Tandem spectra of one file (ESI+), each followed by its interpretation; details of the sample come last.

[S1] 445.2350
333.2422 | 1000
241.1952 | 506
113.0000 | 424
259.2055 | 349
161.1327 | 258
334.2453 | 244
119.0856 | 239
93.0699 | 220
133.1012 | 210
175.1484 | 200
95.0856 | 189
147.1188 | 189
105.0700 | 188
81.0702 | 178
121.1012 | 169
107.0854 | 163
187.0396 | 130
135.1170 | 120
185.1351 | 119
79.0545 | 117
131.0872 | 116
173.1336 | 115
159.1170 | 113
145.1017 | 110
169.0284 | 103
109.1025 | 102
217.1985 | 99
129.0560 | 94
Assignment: Likely formula C22H37O7P ([M+H]+, ion C22H38O7P+). RT = 4.3 min.
Ranked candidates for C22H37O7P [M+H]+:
- CCC=CCC=CCC=CCC=CCCCCC(=O)OCC(O)COP(=O)(O)OC (in silico) (0.08)
- CCC=CCC=CCC=CCC=CCCCCC(=O)OC(CO)COP(=O)(O)OC (in silico) (0.03)
- none of these (0.89)
Peaks:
- 79.0545 C6H7+
- 81.0702 C6H9+
- 93.0699 C7H9+
- 95.0856 C7H11+
- 105.0700 C8H9+
- 107.0854 C8H11+
- 113.0000 CH6O4P+
- 119.0856 C9H11+
- 121.1012 C9H13+
- 133.1012 C10H13+
- 135.1170 C10H15+
- 145.1017 C11H13+
- 159.1170 C12H15+
- 161.1327 C12H17+
- 173.1336 C13H17+
- 175.1484 C13H19+
- 187.0396 C11H7O3+
- 241.1952 C18H25+
- 259.2055 C18H27O+ (loss of C4H11O6P)
- 333.2422 C21H33O3+ (loss of CH5O4P)

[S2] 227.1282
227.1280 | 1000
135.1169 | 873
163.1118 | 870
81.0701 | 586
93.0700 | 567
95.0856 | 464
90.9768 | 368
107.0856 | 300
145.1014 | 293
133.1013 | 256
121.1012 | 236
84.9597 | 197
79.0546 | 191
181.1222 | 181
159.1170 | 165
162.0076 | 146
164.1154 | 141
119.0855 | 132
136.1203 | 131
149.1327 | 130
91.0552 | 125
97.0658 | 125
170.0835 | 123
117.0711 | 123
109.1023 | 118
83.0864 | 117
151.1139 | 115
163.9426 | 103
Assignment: Likely formula C12H18O4 ([M+H]+, ion C12H19O4+). RT = 4.3 min.
Peaks:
- 79.0546 C6H7+ (loss of C6H12O4)
- 81.0701 C6H9+ (loss of C6H10O4)
- 83.0864 C6H11+ (loss of C6H8O4)
- 91.0552 C7H7+ (loss of C5H12O4)
- 93.0700 C7H9+ (loss of C5H10O4)
- 95.0856 C7H11+ (loss of C5H8O4)
- 97.0658 C6H9O+ (loss of C6H10O3)
- 107.0856 C8H11+ (loss of C4H8O4)
- 109.1023 C8H13+ (loss of C4H6O4)
- 117.0711 C9H9+ (loss of C3H10O4)
- 119.0855 C9H11+ (loss of C3H8O4)
- 121.1012 C9H13+ (loss of C3H6O4)
- 133.1013 C10H13+ (loss of C2H6O4)
- 135.1169 C10H15+ (loss of C2H4O4)
- 145.1014 C11H13+ (loss of CH6O4)
- 149.1327 C11H17+ (loss of CH2O4)
- 163.1118 C11H15O+ (loss of CH2O2 + H2O)
- 181.1222 C11H17O2+ (loss of CH2O2)
- 227.1280 C12H19O4+ precursor

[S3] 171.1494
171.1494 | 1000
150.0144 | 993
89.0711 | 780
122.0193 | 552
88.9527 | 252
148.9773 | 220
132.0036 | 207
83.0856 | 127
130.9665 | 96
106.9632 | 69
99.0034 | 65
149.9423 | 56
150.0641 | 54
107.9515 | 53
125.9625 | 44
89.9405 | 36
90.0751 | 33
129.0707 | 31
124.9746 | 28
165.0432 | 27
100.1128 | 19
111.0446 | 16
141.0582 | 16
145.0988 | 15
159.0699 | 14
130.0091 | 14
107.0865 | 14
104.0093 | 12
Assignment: Ion formula probably C9H19N2O+. This spectrum alone may not be enough to confirm it. Some main peaks are unassigned, so the spectrum may be mixed. RT = 4.3 min

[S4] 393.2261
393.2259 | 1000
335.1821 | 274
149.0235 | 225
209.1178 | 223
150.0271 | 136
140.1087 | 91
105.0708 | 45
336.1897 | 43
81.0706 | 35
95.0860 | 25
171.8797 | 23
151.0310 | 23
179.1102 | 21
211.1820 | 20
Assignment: Ion formula probably C22H33O6+. This scan alone may not settle the call. RT = 4.3 min

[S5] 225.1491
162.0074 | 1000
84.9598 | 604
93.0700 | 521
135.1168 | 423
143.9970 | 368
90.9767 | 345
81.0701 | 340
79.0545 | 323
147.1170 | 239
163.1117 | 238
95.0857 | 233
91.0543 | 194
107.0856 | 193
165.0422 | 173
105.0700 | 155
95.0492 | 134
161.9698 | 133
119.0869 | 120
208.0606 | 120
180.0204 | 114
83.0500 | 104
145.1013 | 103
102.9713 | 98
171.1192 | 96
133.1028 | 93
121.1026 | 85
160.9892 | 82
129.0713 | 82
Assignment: Ion formula probably C13H21O3+. RT = 4.3 min.
Peaks:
- 79.0545 C6H7+ (loss of C7H14O3)
- 81.0701 C6H9+ (loss of C7H12O3)
- 83.0500 C5H7O+ (loss of C8H14O2)
- 91.0543 C7H7+ (loss of C6H14O3)
- 93.0700 C7H9+ (loss of C6H12O3)
- 95.0492 C6H7O+ (loss of C7H14O2)
- 95.0857 C7H11+ (loss of C6H10O3)
- 105.0700 C8H9+ (loss of C5H12O3)
- 107.0856 C8H11+ (loss of C5H10O3)
- 135.1168 C10H15+ (loss of C3H6O3)
- 145.1013 C11H13+ (loss of C2H8O3)
- 147.1170 C11H15+ (loss of C2H6O3)
- 163.1117 C11H15O+ (loss of C2H6O2)

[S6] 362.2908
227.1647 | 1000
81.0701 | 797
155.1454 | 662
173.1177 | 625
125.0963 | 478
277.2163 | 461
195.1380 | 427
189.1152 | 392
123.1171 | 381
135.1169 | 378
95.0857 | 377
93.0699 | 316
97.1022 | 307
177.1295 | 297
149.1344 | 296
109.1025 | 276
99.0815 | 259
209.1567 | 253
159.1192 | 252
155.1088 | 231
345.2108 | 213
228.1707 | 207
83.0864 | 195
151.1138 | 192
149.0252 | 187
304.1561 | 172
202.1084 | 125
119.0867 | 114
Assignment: Composition C19H40NO5+; not identified further. Class: Fatty Acyls. RT = 4.3 min.
Peaks:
- 81.0701 C6H9+
- 83.0864 C6H11+
- 93.0699 C7H9+
- 95.0857 C7H11+
- 97.1022 C7H13+
- 99.0815 C6H11O+
- 119.0867 C9H11+
- 123.1171 C9H15+
- 125.0963 C8H13O+
- 135.1169 C10H15+
- 173.1177 C9H17O3+ (loss of C10H23NO2)
- 195.1380 C12H19O2+ (loss of C7H21NO3)
- 277.2163 C18H29O2+ (loss of CH11NO3)

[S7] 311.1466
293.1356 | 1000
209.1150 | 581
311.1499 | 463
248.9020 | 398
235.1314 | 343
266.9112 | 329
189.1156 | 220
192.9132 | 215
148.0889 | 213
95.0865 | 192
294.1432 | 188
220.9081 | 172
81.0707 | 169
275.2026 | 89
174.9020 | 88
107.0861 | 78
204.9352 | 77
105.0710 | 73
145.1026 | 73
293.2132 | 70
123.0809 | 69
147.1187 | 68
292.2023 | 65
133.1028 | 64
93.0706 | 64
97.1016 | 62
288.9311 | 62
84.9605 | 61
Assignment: Likely formula C14H24O6 ([M+Na]+, ion C14H24NaO6+). RT = 4.3 min.
Peaks:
- 81.0707 C6H9+
- 93.0706 C7H9+
- 95.0865 C7H11+
- 97.1016 C7H13+
- 105.0710 C8H9+
- 107.0861 C8H11+
- 123.0809 C8H11O+ (loss of C6H13NaO5)
- 148.0889 C10H12O+•
- 209.1150 C10H18NaO3+ (loss of C4H6O3)
- 293.1356 C14H22NaO5+ (loss of H2O)
- 311.1499 C14H24NaO6+ precursor

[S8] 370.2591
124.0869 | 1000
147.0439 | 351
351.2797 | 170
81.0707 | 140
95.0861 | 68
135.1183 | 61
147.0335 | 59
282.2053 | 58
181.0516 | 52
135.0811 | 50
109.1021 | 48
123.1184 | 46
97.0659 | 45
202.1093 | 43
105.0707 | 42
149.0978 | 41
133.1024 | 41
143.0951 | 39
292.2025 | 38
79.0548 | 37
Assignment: Ion formula probably C20H36NO5+. This spectrum alone may not be enough to confirm it. RT = 4.3 min

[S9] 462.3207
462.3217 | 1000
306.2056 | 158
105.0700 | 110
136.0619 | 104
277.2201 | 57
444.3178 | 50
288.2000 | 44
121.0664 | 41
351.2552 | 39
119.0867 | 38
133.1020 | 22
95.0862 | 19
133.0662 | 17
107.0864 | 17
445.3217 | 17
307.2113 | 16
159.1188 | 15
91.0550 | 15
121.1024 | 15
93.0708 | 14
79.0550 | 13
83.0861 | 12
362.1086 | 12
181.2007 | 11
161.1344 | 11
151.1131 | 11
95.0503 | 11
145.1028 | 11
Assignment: Ion formula probably C27H44NO5+. This scan alone may not settle the call. RT = 4.3 min.
Peaks:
- 79.0550 C6H7+
- 83.0861 C6H11+
- 91.0550 C7H7+
- 93.0708 C7H9+
- 95.0503 C6H7O+
- 95.0862 C7H11+
- 105.0700 C8H9+
- 107.0864 C8H11+
- 119.0867 C9H11+
- 121.1024 C9H13+
- 133.1020 C10H13+
- 306.2056 C18H28NO3+ (loss of C9H16O2)
- 462.3217 C27H44NO5+ precursor

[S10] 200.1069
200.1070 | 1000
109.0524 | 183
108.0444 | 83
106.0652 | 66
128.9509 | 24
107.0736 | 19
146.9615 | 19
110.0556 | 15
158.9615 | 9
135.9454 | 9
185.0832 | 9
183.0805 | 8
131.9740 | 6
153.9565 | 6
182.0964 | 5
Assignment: Likely formula C13H13NO ([M+H]+, ion C13H14NO+). Class: Benzene and substituted derivatives. RT = 4.3 min.
Ranked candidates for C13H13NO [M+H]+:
- p-(p-Toluidino)phenol, Cc1ccc(Nc2ccc(O)cc2)cc1 (0.16)
- 4-(2-methylanilino)phenol, Cc1ccccc1Nc1ccc(O)cc1 (0.03)
- none of these (0.81)
Peaks:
- 106.0652 C7H8N+ (loss of C6H6O)
- 107.0736 C7H9N+•
- 108.0444 C6H6NO+ (loss of C7H8)
- 109.0524 C6H7NO+•
- 183.0805 C13H11O+ (loss of NH3)
- 200.1070 C13H14NO+ precursor

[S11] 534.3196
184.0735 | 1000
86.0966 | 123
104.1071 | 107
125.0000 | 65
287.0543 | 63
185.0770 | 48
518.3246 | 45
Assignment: Likely the lipid PC 18:2 (C26H48NO8P, [M+H]+). RT = 4.3 min.
Peaks:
- 86.0966 C5H12N+
- 104.1071 C5H14NO+
- 125.0000 C2H6O4P+
- 184.0735 C5H15NO4P+

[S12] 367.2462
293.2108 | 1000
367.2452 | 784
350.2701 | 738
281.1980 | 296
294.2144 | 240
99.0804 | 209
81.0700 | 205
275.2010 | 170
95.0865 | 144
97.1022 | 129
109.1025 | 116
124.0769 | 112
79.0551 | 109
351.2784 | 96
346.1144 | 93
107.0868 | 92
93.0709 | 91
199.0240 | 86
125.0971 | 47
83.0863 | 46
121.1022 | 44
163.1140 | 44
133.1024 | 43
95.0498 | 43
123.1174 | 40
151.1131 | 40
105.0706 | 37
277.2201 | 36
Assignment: Ion formula probably C21H35O5+. This scan alone may not settle the call. RT = 4.3 min.
Ranked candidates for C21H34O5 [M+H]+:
- Cortolone, CC12CCC(O)CC1CCC1C2C(=O)CC2(C)C1CCC2(O)C(O)CO (0.10)
- none of these (0.90)
Peaks:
- 79.0551 C6H7+
- 81.0700 C6H9+
- 83.0863 C6H11+
- 93.0709 C7H9+
- 95.0498 C6H7O+
- 95.0865 C7H11+
- 97.1022 C7H13+
- 99.0804 C6H11O+
- 121.1022 C9H13+
- 123.1174 C9H15+
- 125.0971 C8H13O+
- 133.1024 C10H13+
- 275.2010 C18H27O2+ (loss of C3H8O3)
- 293.2108 C18H29O3+ (loss of C3H6O2)
- 367.2452 C21H35O5+ precursor

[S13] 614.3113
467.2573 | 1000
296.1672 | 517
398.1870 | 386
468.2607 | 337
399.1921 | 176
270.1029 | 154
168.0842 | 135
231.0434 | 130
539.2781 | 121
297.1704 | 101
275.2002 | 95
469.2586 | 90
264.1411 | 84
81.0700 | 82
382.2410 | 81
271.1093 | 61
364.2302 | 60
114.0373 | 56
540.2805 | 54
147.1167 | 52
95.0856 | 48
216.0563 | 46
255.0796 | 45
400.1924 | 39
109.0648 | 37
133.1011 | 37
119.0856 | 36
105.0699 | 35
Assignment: Likely formula C29H47N3O9S ([M+H]+, ion C29H48N3O9S+). Class: Carboxylic acids and derivatives. This ion alone may not settle the call. RT = 4.3 min.
Peaks:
- 81.0700 C6H9+
- 95.0856 C7H11+
- 114.0373 C5H8NS+
- 147.1167 C11H15+
- 168.0842 C9H14NS+
- 264.1411 C15H22NOS+
- 270.1029 C18H12N3+
- 275.2002 C18H27O2+
- 296.1672 C16H26NO2S+
- 364.2302 C21H34NO2S+
- 539.2781 C27H43N2O7S+ (loss of C2H5NO2)

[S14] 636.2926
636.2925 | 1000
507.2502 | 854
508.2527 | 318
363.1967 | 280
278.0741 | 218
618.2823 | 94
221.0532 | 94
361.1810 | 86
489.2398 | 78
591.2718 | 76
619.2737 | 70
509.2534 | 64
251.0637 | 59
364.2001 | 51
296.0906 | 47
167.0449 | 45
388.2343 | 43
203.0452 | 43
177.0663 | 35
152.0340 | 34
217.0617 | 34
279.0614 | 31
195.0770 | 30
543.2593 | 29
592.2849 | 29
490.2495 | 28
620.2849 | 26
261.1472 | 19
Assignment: Likely formula C29H47N3O9S ([M+Na]+, ion C29H47N3NaO9S+). Class: Carboxylic acids and derivatives. RT = 4.3 min.
Peaks:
- 152.0340 C7H6NO3+
- 167.0449 C7H7N2O3+
- 221.0532 C8H10N2NaO4+
- 507.2502 C24H40N2NaO6S+ (loss of C5H7NO3)
- 591.2718 C28H44N2NaO8S+ (loss of CH3NO)
- 618.2823 C29H45N3NaO8S+ (loss of H2O)
- 636.2925 C29H47N3NaO9S+ precursor

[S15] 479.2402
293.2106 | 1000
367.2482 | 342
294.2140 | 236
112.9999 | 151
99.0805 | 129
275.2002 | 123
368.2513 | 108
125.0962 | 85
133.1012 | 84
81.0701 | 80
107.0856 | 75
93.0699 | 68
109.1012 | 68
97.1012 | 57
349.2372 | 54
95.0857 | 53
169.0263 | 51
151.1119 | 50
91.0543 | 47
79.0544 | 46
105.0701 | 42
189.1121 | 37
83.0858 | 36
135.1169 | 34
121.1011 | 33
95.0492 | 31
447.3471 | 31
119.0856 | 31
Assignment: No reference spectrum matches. No confident formula. Small ions: 133.1012 C10H13+, 109.1012 C8H13+, 107.0856 C8H11+, 97.1012 C7H13+, 95.0857 C7H11+, 93.0699 C7H9+, 81.0701 C6H9+. RT = 4.3 min

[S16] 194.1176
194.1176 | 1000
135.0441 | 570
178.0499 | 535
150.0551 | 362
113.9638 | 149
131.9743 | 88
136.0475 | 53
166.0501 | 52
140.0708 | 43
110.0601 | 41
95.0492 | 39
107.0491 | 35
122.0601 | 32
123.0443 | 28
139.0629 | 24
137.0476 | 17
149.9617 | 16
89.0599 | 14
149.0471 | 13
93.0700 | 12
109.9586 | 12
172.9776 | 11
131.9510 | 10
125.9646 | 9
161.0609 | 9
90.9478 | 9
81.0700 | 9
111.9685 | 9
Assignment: Likely formula C11H15NO2 ([M+H]+, ion C11H16NO2+). RT = 4.3 min.
Peaks:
- 95.0492 C6H7O+ (loss of C5H9NO)
- 107.0491 C7H7O+ (loss of C4H9NO)
- 110.0601 C6H8NO+ (loss of C5H8O)
- 122.0601 C7H8NO+ (loss of C4H8O)
- 123.0443 C7H7O2+ (loss of C4H9N)
- 135.0441 C8H7O2+ (loss of C3H9N)
- 140.0708 C7H10NO2+ (loss of C4H6)
- 150.0551 C8H8NO2+ (loss of C3H8)
- 194.1176 C11H16NO2+ precursor

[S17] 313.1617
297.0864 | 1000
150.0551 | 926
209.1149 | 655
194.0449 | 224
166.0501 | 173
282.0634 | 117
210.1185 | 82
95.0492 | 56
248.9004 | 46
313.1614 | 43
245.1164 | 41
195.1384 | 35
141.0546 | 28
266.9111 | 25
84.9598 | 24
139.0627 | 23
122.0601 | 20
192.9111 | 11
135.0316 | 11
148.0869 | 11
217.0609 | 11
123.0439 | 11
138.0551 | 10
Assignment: Ion formula probably C14H26NaO6+. This ion alone may not settle the call. Some main peaks are unassigned, so the spectrum may be mixed. RT = 4.3 min

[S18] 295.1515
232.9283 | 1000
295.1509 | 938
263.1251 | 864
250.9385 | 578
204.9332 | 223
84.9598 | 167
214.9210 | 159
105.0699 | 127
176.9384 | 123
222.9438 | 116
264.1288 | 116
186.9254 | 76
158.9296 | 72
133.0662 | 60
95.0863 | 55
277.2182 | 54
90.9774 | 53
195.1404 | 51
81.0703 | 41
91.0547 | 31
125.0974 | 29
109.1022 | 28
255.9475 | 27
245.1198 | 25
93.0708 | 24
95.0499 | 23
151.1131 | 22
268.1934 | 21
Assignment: Likely formula C14H24O5 ([M+Na]+, ion C14H24NaO5+). Some main peaks are unassigned, so the spectrum may be mixed. RT = 4.3 min

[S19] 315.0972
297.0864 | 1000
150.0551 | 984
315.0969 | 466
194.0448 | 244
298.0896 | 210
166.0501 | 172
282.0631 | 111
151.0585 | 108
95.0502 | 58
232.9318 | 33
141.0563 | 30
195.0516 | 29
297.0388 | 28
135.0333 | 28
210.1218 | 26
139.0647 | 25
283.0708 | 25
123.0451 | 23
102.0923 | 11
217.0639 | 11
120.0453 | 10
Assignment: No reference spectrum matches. No confident formula. Precursor loses H2O to 297.0864. Small ions: 95.0502 C6H7O+. RT = 4.3 min

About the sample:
Source: Zea mays
Instrument: Q-Exactive
Preparation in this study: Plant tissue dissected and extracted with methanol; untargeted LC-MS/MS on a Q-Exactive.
Material: corn plant tissue
Extract: methanol
Treatment: untreated control
Data set: Corn-Bacillus Interaction V
Keywords: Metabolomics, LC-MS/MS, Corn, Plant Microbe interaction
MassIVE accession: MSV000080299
